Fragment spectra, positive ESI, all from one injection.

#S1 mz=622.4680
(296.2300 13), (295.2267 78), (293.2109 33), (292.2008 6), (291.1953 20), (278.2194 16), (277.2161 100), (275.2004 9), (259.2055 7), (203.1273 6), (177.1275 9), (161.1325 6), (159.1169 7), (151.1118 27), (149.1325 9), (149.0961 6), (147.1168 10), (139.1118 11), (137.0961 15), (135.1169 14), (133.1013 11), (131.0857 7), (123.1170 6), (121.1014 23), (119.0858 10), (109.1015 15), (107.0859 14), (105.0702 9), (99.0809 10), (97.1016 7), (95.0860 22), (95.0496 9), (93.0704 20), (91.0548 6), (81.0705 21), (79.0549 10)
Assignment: Ion C36H64NO7+, likely [M+NH4]+ of C36H60O7; structure open. Confidence 0.77. Eluted at 5.8 min.
Annotated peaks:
- 79.0549: C6H7+
- 81.0705: C6H9+
- 91.0548: C7H7+
- 93.0704: C7H9+
- 95.0496: C6H7O+
- 95.0860: C7H11+
- 97.1016: C7H13+
- 99.0809: C6H11O+
- 105.0702: C8H9+
- 107.0859: C8H11+
- 109.1015: C8H13+
- 119.0858: C9H11+
- 131.0857: C10H11+
- 133.1013: C10H13+
- 135.1169: C10H15+
- 137.0961: C9H13O+
- 139.1118: C9H15O+
- 147.1168: C11H15+
- 149.0961: C10H13O+
- 149.1325: C11H17+
- 151.1118: C10H15O+
- 159.1169: C12H15+
- 161.1325: C12H17+
- 177.1275: C12H17O+
- 203.1273: C10H19O4+
- 259.2055: C18H27O+
- 275.2004: C18H27O2+
- 277.2161: C18H29O2+
- 291.1953: C18H27O3+
- 293.2109: C18H29O3+
- 295.2267: C18H31O3+

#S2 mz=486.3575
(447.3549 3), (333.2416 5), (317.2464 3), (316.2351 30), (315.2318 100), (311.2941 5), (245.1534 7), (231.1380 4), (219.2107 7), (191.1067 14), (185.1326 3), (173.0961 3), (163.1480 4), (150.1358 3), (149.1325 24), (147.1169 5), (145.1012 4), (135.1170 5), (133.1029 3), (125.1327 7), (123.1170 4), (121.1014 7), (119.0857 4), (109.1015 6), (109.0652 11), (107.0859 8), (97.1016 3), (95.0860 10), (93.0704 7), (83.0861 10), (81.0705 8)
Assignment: Small ions: 149.1325 C11H17+, 147.1169 C11H15+, 125.1327 C9H17+, 109.1015 C8H13+, 109.0652 C7H9O+, 107.0859 C8H11+, 95.0860 C7H11+, 93.0704 C7H9+, 83.0861 C6H11+, 81.0705 C6H9+. Eluted at 5.8 min.

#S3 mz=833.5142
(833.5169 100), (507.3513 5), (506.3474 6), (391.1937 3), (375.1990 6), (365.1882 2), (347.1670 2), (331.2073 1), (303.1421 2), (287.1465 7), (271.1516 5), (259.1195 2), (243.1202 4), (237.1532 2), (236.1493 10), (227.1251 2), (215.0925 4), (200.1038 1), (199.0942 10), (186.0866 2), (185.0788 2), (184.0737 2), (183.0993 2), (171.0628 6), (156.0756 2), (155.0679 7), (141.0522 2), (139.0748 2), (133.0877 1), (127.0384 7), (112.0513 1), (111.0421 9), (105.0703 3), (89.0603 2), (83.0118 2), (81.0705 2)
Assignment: Small ions: 105.0703 C8H9+, 89.0603 C4H9O2+, 81.0705 C6H9+. Eluted at 5.8 min.

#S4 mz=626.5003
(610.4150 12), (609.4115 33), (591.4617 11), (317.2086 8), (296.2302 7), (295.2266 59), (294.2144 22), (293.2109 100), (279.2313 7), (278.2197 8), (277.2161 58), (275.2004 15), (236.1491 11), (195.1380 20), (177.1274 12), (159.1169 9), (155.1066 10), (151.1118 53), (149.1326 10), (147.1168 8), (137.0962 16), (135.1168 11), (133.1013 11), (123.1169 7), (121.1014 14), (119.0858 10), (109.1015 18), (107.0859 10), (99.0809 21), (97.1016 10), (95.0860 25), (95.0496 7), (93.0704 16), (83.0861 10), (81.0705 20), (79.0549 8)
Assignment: Ion C36H68NO7+, likely [M+NH4]+ of C36H64O7; structure open. Another ion of the same compound would help confirm this. Confidence 0.85. Eluted at 5.9 min.
Annotated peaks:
- 79.0549: C6H7+
- 81.0705: C6H9+
- 83.0861: C6H11+
- 93.0704: C7H9+
- 95.0496: C6H7O+
- 95.0860: C7H11+
- 97.1016: C7H13+
- 99.0809: C6H11O+
- 107.0859: C8H11+
- 109.1015: C8H13+
- 119.0858: C9H11+
- 133.1013: C10H13+
- 135.1168: C10H15+
- 137.0962: C9H13O+
- 147.1168: C11H15+
- 149.1326: C11H17+
- 151.1118: C10H15O+
- 155.1066: C9H15O2+
- 159.1169: C12H15+
- 177.1274: C12H17O+
- 195.1380: C12H19O2+
- 236.1491: C10H22NO5+
- 275.2004: C18H27O2+
- 277.2161: C18H29O2+
- 293.2109: C18H29O3+
- 295.2266: C18H31O3+
- 591.4617: C36H63O6+

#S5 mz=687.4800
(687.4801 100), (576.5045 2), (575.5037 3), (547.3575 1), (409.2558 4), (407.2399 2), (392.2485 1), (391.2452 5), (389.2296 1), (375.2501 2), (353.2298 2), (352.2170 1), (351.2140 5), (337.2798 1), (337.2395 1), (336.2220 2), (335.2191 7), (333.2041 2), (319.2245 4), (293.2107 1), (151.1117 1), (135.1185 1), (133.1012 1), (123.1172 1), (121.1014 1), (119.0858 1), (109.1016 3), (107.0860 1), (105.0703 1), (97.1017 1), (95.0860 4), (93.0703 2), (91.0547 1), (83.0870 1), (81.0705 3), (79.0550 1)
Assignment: Best ion formula, uncertain: C39H68NaO8+. Confidence 0.60. Eluted at 5.9 min.
Annotated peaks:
- 79.0550: C6H7+
- 81.0705: C6H9+
- 91.0547: C7H7+
- 93.0703: C7H9+
- 95.0860: C7H11+
- 97.1017: C7H13+
- 105.0703: C8H9+
- 107.0860: C8H11+
- 109.1016: C8H13+
- 119.0858: C9H11+
- 133.1012: C10H13+
- 151.1117: C10H15O+
- 319.2245: C18H32NaO3+
- 333.2041: C18H30NaO4+
- 335.2191: C18H32NaO4+
- 337.2395: C20H33O4+
- 351.2140: C18H32NaO5+
- 353.2298: C18H34NaO5+
- 375.2501: C21H36NaO4+
- 389.2296: C21H34NaO5+
- 391.2452: C21H36NaO5+
- 407.2399: C21H36NaO6+
- 409.2558: C21H38NaO6+
- 687.4801: C39H68NaO8+ (precursor)

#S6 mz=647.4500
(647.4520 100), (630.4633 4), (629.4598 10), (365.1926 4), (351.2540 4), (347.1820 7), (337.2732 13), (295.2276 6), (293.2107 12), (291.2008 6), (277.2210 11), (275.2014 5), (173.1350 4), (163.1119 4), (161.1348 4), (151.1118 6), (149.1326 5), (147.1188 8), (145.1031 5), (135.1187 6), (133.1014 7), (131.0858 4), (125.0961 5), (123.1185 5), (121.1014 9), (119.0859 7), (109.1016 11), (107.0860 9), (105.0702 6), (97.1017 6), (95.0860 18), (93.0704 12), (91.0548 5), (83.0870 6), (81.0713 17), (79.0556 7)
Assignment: Small ions: 163.1119 C11H15O+, 149.1326 C11H17+, 133.1014 C10H13+, 131.0858 C10H11+, 125.0961 C8H13O+, 119.0859 C9H11+, 109.1016 C8H13+, 107.0860 C8H11+, 105.0702 C8H9+, 97.1017 C7H13+, 95.0860 C7H11+, 93.0704 C7H9+, 91.0548 C7H7+. Eluted at 5.9 min.

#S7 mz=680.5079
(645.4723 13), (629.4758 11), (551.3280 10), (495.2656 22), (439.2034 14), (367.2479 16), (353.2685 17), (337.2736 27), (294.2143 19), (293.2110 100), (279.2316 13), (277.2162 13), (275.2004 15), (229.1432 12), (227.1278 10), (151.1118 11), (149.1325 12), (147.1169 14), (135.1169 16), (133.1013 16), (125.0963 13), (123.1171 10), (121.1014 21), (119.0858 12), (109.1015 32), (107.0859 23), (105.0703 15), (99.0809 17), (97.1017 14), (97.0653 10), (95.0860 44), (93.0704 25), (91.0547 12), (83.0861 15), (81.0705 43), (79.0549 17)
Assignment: Best ion formula, uncertain: C37H71NNaO8+. Another ion of the same compound would help confirm this. Confidence 0.81. Eluted at 5.9 min.
Annotated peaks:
- 79.0549: C6H7+
- 81.0705: C6H9+
- 83.0861: C6H11+
- 91.0547: C7H7+
- 93.0704: C7H9+
- 95.0860: C7H11+
- 97.0653: C6H9O+
- 97.1017: C7H13+
- 99.0809: C6H11O+
- 105.0703: C8H9+
- 107.0859: C8H11+
- 109.1015: C8H13+
- 119.0858: C9H11+
- 125.0963: C8H13O+
- 133.1013: C10H13+
- 135.1169: C10H15+
- 147.1169: C11H15+
- 149.1325: C11H17+
- 151.1118: C10H15O+
- 227.1278: C12H19O4+
- 229.1432: C12H21O4+
- 275.2004: C18H27O2+
- 277.2162: C18H29O2+
- 279.2316: C18H31O2+
- 293.2110: C18H29O3+
- 337.2736: C21H37O3+

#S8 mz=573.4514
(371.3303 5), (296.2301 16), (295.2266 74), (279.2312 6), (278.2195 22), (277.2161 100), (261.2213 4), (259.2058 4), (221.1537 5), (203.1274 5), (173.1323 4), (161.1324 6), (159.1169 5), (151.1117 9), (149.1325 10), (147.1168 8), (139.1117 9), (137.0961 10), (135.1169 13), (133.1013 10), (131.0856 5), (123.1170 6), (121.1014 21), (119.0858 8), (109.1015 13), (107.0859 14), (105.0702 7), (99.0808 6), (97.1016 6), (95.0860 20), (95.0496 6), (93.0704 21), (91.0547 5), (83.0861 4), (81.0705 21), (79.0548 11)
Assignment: Best ion formula, uncertain: C36H61O5+. Eluted at 5.9 min.
Annotated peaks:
- 79.0548: C6H7+
- 81.0705: C6H9+
- 83.0861: C6H11+
- 91.0547: C7H7+
- 93.0704: C7H9+
- 95.0496: C6H7O+
- 95.0860: C7H11+
- 97.1016: C7H13+
- 99.0808: C6H11O+
- 105.0702: C8H9+
- 107.0859: C8H11+
- 109.1015: C8H13+
- 119.0858: C9H11+
- 131.0856: C10H11+
- 133.1013: C10H13+
- 135.1169: C10H15+
- 137.0961: C9H13O+
- 139.1117: C9H15O+
- 147.1168: C11H15+
- 149.1325: C11H17+
- 151.1117: C10H15O+
- 159.1169: C12H15+
- 161.1324: C12H17+
- 173.1323: C13H17+
- 203.1274: C10H19O4+
- 221.1537: C14H21O2+
- 259.2058: C18H27O+
- 261.2213: C18H29O+
- 277.2161: C18H29O2+
- 295.2266: C18H31O3+
- 371.3303: C26H43O+

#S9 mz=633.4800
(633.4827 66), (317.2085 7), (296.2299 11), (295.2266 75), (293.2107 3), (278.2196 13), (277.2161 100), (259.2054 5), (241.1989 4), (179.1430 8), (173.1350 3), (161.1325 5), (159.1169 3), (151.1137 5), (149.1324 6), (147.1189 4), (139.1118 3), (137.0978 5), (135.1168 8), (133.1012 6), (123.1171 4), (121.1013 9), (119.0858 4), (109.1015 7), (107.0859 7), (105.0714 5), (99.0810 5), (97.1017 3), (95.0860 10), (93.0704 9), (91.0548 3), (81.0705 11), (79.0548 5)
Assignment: Small ions: 149.1324 C11H17+, 135.1168 C10H15+, 133.1012 C10H13+, 109.1015 C8H13+, 107.0859 C8H11+, 95.0860 C7H11+, 93.0704 C7H9+, 81.0705 C6H9+. Eluted at 5.9 min.

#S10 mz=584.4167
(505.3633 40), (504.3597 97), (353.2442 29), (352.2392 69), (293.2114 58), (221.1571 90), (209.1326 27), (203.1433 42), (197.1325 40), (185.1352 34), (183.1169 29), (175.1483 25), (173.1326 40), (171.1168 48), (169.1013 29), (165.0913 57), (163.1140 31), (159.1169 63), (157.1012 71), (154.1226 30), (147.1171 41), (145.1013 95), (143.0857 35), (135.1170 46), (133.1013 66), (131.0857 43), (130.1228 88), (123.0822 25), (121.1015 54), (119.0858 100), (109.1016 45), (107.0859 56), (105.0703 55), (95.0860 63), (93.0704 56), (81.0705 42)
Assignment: Small ions: 173.1326 C13H17+, 171.1168 C13H15+, 169.1013 C13H13+, 159.1169 C12H15+, 157.1012 C12H13+, 147.1171 C11H15+, 145.1013 C11H13+, 143.0857 C11H11+, 135.1170 C10H15+, 133.1013 C10H13+, 131.0857 C10H11+, 130.1228 C7H16NO+, 119.0858 C9H11+, 109.1016 C8H13+, 107.0859 C8H11+, 105.0703 C8H9+, 95.0860 C7H11+, 93.0704 C7H9+, 81.0705 C6H9+. Eluted at 5.9 min.

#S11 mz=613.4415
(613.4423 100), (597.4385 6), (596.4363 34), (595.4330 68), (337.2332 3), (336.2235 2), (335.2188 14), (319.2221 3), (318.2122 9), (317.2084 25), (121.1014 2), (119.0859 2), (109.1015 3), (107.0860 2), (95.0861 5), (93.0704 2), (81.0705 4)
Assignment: Best ion formula, uncertain: C36H62NaO6+. This scan alone may not settle the call. Confidence 0.72. Eluted at 5.9 min.
Annotated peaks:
- 81.0705: C6H9+
- 95.0861: C7H11+
- 109.1015: C8H13+
- 317.2084: C18H30NaO3+
- 335.2188: C18H32NaO4+
- 595.4330: C36H60NaO5+
- 613.4423: C36H62NaO6+ (precursor)

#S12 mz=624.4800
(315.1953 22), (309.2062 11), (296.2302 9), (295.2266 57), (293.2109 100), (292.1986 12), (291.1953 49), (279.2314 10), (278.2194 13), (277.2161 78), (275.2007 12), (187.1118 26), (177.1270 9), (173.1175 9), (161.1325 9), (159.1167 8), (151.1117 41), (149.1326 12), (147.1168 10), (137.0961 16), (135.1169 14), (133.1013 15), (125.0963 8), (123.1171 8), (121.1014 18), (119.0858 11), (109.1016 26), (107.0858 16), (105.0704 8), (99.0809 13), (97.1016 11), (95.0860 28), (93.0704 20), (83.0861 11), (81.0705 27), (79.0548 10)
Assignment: Small ions: 173.1175 C9H17O3+, 161.1325 C12H17+, 159.1167 C12H15+, 149.1326 C11H17+, 147.1168 C11H15+, 137.0961 C9H13O+, 135.1169 C10H15+, 133.1013 C10H13+, 125.0963 C8H13O+, 119.0858 C9H11+, 109.1016 C8H13+, 107.0858 C8H11+, 105.0704 C8H9+, 99.0809 C6H11O+, 97.1016 C7H13+, 95.0860 C7H11+, 93.0704 C7H9+, 83.0861 C6H11+, 81.0705 C6H9+, 79.0548 C6H7+. Eluted at 5.9 min.

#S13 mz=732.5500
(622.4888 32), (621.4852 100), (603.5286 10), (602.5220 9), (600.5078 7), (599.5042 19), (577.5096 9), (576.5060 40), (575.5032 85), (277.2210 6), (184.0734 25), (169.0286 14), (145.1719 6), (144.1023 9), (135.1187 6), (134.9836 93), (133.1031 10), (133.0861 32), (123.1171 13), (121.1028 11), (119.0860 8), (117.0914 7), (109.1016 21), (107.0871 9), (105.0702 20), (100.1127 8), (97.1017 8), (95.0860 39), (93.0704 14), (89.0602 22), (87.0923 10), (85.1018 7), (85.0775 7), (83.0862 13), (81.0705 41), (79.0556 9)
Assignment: Ion C40H79NO8P+, likely [M+H]+ of C40H78NO8P; structure open. Confidence 0.74. Eluted at 5.9 min.
Annotated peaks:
- 81.0705: C6H9+
- 83.0862: C6H11+
- 85.1018: C6H13+
- 93.0704: C7H9+
- 95.0860: C7H11+
- 97.1017: C7H13+
- 100.1127: C6H14N+
- 105.0702: C8H9+
- 109.1016: C8H13+
- 117.0914: C6H13O2+
- 119.0860: C9H11+
- 134.9836: C3H4O4P+
- 144.1023: C7H14NO2+
- 184.0734: C5H15NO4P+
- 575.5032: C37H67O4+
- 599.5042: C39H67O4+
- 621.4852: C34H70O7P+
Ranked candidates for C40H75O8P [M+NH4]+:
- CCCCCC=CCC=CCCCCCCCC(=O)OC(COC(=O)CCCCCCCCCCCCCCC)COP(=O)(O)OCCC: 0.10
- CCCCCC=CCC=CCCCCCCCCCC(=O)OC(COC(=O)CCCCCCCCCCCCCCC)COP(=O)(O)OC: 0.04
- CCCCCCCCC=CCCCCCCCC(=O)OCC(COP(=O)(O)OC)OC(=O)CCCCCCCC=CCCCCCCCC: 0.04
- other: 0.82

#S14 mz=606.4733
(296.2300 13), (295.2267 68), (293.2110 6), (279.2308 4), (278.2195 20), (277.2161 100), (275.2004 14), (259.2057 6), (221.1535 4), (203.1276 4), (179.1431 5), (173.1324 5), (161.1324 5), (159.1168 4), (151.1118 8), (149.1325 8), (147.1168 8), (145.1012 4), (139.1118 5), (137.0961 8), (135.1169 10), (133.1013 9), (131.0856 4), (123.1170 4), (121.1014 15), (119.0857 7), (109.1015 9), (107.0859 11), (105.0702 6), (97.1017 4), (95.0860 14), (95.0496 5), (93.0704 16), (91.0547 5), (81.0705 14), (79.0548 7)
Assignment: Best ion formula, uncertain: C36H64NO6+. Confidence 0.78. Eluted at 5.9 min.
Annotated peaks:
- 79.0548: C6H7+
- 81.0705: C6H9+
- 91.0547: C7H7+
- 93.0704: C7H9+
- 95.0496: C6H7O+
- 95.0860: C7H11+
- 97.1017: C7H13+
- 105.0702: C8H9+
- 107.0859: C8H11+
- 109.1015: C8H13+
- 119.0857: C9H11+
- 131.0856: C10H11+
- 133.1013: C10H13+
- 135.1169: C10H15+
- 137.0961: C9H13O+
- 139.1118: C9H15O+
- 147.1168: C11H15+
- 149.1325: C11H17+
- 151.1118: C10H15O+
- 159.1168: C12H15+
- 161.1324: C12H17+
- 173.1324: C13H17+
- 179.1431: C12H19O+
- 259.2057: C18H27O+
- 275.2004: C18H27O2+
- 277.2161: C18H29O2+
- 293.2110: C18H29O3+
- 295.2267: C18H31O3+

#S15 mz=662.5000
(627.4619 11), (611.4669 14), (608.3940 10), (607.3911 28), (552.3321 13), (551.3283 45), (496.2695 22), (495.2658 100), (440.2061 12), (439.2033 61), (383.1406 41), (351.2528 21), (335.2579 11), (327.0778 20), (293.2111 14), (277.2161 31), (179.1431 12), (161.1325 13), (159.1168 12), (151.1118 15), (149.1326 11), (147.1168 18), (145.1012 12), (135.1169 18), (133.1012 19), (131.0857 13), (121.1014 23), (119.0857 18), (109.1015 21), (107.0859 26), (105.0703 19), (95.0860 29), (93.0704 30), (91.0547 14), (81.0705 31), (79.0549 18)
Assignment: Best ion formula, uncertain: C39H68NO7+. This scan alone may not settle the call. Confidence 0.81. Eluted at 5.9 min.
Annotated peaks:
- 79.0549: C6H7+
- 81.0705: C6H9+
- 91.0547: C7H7+
- 93.0704: C7H9+
- 95.0860: C7H11+
- 105.0703: C8H9+
- 107.0859: C8H11+
- 109.1015: C8H13+
- 119.0857: C9H11+
- 131.0857: C10H11+
- 133.1012: C10H13+
- 135.1169: C10H15+
- 145.1012: C11H13+
- 147.1168: C11H15+
- 149.1326: C11H17+
- 151.1118: C10H15O+
- 159.1168: C12H15+
- 161.1325: C12H17+
- 179.1431: C12H19O+
- 277.2161: C18H29O2+
- 293.2111: C18H29O3+
- 335.2579: C21H35O3+
- 351.2528: C21H35O4+
- 627.4619: C39H63O6+

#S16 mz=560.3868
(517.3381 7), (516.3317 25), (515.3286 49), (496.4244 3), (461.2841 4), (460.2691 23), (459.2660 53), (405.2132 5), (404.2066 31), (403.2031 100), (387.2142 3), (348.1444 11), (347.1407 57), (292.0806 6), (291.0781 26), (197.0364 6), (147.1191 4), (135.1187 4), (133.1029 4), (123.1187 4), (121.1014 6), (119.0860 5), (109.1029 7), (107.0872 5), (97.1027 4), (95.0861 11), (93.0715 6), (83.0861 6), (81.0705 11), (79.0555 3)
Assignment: Formula candidates: C33H55NO4P+ 0.17. Neutral losses: C2H7N to 515.3286. Small ions: 95.0861 C7H11+, 83.0861 C6H11+, 81.0705 C6H9+. Eluted at 6.0 min.

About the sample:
Source: Zea mays
MS platform: Q-Exactive
Run details: method: Q-Exactive LC-MS/MS; health: healthy
Project: 3D-Maize I
Accession: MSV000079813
